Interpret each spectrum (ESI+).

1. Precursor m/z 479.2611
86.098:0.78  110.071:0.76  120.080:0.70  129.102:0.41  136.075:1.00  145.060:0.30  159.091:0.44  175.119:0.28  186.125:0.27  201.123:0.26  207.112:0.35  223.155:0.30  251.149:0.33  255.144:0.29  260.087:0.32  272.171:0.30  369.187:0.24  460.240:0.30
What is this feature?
Fragments with one fitting formula: 159.091 C10H11N2+, 145.060 C5H9N2O3+, 110.071 C5H8N3+. Often a marker: 159.091 (tryptophan immonium), 110.071 (histidine immonium); isomers are possible. RT 212 s.

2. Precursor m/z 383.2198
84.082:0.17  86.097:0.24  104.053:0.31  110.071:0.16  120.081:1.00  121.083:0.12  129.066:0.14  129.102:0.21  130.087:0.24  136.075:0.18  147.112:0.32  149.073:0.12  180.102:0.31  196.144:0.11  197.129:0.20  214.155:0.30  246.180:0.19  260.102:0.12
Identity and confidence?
Fragments with one fitting formula: 110.071 C5H8N3+, 86.097 C5H12N+. Often a marker: 110.071 (histidine immonium), 86.097 (leucine or isoleucine immonium); isomers are possible. RT 208 s.

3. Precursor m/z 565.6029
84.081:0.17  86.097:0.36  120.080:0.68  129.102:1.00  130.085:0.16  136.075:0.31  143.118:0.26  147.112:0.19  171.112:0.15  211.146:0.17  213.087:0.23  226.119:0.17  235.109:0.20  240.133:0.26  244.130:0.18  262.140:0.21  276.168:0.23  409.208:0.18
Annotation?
Fragments with one fitting formula: 143.118 C7H15N2O+, 86.097 C5H12N+, 84.081 C5H10N+. Often a marker: 86.097 (leucine or isoleucine immonium), 84.081 (lysine or pipecolate immonium); isomers are possible. Tentative formulas, best first: C37H77N2O+, score 0.19. RT 210 s.

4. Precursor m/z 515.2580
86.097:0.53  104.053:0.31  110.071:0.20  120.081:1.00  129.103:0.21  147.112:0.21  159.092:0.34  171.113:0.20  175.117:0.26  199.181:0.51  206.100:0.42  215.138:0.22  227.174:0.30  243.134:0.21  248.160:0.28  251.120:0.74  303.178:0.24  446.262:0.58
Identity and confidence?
Fragments with one fitting formula: 171.113 C8H15N2O2+, 159.092 C10H11N2+, 110.071 C5H8N3+, 86.097 C5H12N+. Often a marker: 159.092 (tryptophan immonium), 110.071 (histidine immonium), 86.097 (leucine or isoleucine immonium); isomers are possible. RT 211 s.

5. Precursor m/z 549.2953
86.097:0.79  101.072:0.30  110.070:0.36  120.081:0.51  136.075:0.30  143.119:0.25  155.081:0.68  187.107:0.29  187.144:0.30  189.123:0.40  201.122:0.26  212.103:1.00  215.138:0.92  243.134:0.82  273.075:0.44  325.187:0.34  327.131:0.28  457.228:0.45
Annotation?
Fragments with one fitting formula: 155.081 C7H11N2O2+, 110.070 C5H8N3+, 86.097 C5H12N+. Often a marker: 110.070 (histidine immonium), 86.097 (leucine or isoleucine immonium); isomers are possible. RT 212 s.

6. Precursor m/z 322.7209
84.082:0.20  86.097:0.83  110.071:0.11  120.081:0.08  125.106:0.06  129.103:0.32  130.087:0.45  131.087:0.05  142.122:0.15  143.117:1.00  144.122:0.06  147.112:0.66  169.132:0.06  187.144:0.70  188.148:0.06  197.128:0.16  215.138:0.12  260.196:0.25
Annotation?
Fragments with one fitting formula: 110.071 C5H8N3+, 86.097 C5H12N+. Often a marker: 86.097 (leucine or isoleucine immonium); isomers are possible. RT 210 s.

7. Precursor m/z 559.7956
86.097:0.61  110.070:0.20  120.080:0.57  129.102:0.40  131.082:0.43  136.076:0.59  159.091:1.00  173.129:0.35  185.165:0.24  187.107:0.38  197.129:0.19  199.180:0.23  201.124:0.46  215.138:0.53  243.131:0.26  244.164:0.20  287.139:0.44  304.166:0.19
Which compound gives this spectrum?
Fragments with one fitting formula: 173.129 C8H17N2O2+. RT 216 s.

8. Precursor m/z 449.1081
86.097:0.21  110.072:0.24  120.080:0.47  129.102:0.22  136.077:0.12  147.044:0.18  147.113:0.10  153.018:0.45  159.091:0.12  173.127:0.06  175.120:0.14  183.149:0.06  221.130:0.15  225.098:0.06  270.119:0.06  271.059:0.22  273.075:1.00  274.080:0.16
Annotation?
Neutral losses: C6H8O6 to 273.075. Fragments with one fitting formula: 86.097 C5H12N+. Often a marker: 86.097 (leucine or isoleucine immonium); isomers are possible. RT 214 s.

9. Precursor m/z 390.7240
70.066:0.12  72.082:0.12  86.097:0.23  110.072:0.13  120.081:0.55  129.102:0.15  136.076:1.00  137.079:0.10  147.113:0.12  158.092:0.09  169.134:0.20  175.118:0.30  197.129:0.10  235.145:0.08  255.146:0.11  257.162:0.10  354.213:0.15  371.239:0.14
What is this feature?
Fragments with one fitting formula: 169.134 C9H17N2O+, 158.092 C6H12N3O2+. RT 208 s.

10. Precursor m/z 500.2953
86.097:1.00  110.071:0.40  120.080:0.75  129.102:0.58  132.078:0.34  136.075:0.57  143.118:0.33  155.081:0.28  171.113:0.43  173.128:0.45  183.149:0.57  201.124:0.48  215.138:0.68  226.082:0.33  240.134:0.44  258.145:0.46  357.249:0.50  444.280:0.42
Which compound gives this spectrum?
Fragments with one fitting formula: 171.113 C8H15N2O2+, 143.118 C7H15N2O+, 86.097 C5H12N+. Often a marker: 86.097 (leucine or isoleucine immonium); isomers are possible. RT 212 s.

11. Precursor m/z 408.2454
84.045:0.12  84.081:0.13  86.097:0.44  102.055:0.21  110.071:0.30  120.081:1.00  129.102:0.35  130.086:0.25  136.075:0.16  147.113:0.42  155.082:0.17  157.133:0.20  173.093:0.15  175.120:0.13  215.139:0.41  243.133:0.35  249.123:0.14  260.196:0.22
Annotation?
Fragments with one fitting formula: 130.086 C6H12NO2+, 110.071 C5H8N3+, 102.055 C4H8NO2+, 84.081 C5H10N+, 84.045 C4H6NO+. Often a marker: 110.071 (histidine immonium); isomers are possible. RT 214 s.

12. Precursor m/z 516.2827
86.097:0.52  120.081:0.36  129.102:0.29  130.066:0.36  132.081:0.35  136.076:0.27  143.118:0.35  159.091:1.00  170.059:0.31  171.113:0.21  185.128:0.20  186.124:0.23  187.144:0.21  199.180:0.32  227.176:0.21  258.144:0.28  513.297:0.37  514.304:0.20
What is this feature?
Fragments with one fitting formula: 171.113 C8H15N2O2+, 159.091 C10H11N2+, 132.081 C9H10N+, 130.066 C9H8N+. Often a marker: 159.091 (tryptophan immonium), 130.066 (indole methylene); isomers are possible. RT 213 s.

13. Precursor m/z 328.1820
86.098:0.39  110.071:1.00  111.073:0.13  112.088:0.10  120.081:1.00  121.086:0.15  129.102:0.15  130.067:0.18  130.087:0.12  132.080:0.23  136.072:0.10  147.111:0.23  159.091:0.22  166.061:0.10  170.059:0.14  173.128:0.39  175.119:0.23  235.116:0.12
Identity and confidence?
Fragments with one fitting formula: 132.080 C9H10N+, 110.071 C5H8N3+. Often a marker: 110.071 (histidine immonium); isomers are possible. RT 207 s.

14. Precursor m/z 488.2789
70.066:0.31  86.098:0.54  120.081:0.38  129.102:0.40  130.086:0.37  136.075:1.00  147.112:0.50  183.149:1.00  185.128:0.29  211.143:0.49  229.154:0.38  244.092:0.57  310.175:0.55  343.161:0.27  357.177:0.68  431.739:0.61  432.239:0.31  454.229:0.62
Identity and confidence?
Tentative formulas, best first: C23H42N3O6S+, score 0.17. RT 205 s.

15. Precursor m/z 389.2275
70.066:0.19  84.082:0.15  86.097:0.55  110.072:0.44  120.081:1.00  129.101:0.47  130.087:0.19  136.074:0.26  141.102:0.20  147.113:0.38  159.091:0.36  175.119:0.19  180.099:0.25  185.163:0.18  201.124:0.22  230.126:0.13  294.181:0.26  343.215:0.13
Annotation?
Fragments with one fitting formula: 159.091 C10H11N2+, 141.102 C7H13N2O+, 86.097 C5H12N+. Often a marker: 159.091 (tryptophan immonium), 86.097 (leucine or isoleucine immonium); isomers are possible. RT 215 s.

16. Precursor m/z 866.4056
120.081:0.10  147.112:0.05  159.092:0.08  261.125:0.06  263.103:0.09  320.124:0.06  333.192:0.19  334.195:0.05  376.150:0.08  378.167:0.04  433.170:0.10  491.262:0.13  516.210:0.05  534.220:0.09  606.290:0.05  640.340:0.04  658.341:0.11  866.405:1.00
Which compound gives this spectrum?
Tentative composition C41H56N9O12+. Estimated probability 0.64. RT 215 s.
Assigned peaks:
  159.092 C10H11N2+
  261.125 C17H15N3+•
  333.192 C17H25N4O3+
  866.405 precursor

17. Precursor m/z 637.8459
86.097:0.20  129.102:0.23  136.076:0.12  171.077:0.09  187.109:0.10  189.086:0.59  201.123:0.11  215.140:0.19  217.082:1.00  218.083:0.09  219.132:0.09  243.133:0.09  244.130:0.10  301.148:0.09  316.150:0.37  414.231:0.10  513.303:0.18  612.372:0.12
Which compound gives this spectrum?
Fragments with one fitting formula: 86.097 C5H12N+. Often a marker: 86.097 (leucine or isoleucine immonium); isomers are possible. RT 209 s.

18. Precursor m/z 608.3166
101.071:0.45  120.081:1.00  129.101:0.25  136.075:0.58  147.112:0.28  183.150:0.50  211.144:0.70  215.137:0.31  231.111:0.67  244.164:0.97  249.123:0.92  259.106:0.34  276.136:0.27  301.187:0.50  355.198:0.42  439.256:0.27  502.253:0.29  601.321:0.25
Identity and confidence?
Fragments with one fitting formula: 101.071 C4H9N2O+. RT 207 s.

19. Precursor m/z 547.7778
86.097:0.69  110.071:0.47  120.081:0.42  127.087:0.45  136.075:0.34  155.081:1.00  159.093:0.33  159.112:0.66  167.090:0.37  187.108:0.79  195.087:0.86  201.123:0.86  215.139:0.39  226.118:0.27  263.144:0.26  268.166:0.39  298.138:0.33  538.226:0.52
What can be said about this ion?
Fragments with one fitting formula: 110.071 C5H8N3+. Often a marker: 110.071 (histidine immonium); isomers are possible. RT 211 s.

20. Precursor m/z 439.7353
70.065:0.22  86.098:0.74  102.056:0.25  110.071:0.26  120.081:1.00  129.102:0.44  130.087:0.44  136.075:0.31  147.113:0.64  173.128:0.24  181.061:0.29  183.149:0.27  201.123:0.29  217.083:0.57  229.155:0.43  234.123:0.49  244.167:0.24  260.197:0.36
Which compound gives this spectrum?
Fragments with one fitting formula: 173.128 C8H17N2O2+, 130.087 C6H12NO2+, 110.071 C5H8N3+, 70.065 C4H8N+. Often a marker: 110.071 (histidine immonium), 70.065 (proline immonium); isomers are possible. RT 206 s.

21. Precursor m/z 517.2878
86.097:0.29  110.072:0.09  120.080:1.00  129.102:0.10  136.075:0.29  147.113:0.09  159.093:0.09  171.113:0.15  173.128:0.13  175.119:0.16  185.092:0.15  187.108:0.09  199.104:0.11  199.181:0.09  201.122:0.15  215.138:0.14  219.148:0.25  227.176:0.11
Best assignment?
Fragments with one fitting formula: 173.128 C8H17N2O2+. RT 207 s.

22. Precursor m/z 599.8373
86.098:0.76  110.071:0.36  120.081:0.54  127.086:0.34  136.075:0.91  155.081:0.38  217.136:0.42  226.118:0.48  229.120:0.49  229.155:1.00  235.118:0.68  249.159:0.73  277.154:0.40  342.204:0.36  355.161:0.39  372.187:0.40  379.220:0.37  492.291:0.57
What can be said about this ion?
Fragments with one fitting formula: 110.071 C5H8N3+. Often a marker: 110.071 (histidine immonium); isomers are possible. RT 209 s.

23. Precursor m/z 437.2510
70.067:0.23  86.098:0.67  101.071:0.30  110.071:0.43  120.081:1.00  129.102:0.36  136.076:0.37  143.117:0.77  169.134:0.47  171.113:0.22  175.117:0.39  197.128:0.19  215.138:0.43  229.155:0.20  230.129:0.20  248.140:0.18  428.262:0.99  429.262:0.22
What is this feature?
Fragments with one fitting formula: 169.134 C9H17N2O+, 110.071 C5H8N3+, 101.071 C4H9N2O+. Often a marker: 110.071 (histidine immonium); isomers are possible. RT 210 s.

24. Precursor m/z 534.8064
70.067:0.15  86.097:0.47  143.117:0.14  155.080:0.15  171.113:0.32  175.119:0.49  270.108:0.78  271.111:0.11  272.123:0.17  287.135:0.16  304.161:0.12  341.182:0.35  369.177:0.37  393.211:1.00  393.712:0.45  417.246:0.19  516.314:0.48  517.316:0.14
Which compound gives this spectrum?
Fragments with one fitting formula: 171.113 C8H15N2O2+. RT 216 s.

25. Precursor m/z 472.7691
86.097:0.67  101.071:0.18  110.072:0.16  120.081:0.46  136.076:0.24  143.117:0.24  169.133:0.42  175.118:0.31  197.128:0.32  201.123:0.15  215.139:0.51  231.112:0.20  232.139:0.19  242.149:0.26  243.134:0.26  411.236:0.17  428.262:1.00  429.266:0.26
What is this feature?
Fragments with one fitting formula: 101.071 C4H9N2O+, 86.097 C5H12N+. Often a marker: 86.097 (leucine or isoleucine immonium); isomers are possible. RT 213 s.

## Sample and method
Sample origin: Mus musculus
Mass spectrometer: impact
Study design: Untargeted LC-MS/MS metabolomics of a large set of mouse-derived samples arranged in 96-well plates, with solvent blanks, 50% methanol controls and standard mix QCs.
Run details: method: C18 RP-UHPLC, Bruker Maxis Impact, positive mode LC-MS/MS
Keywords: GNPS, Metabolomics, mus musculus
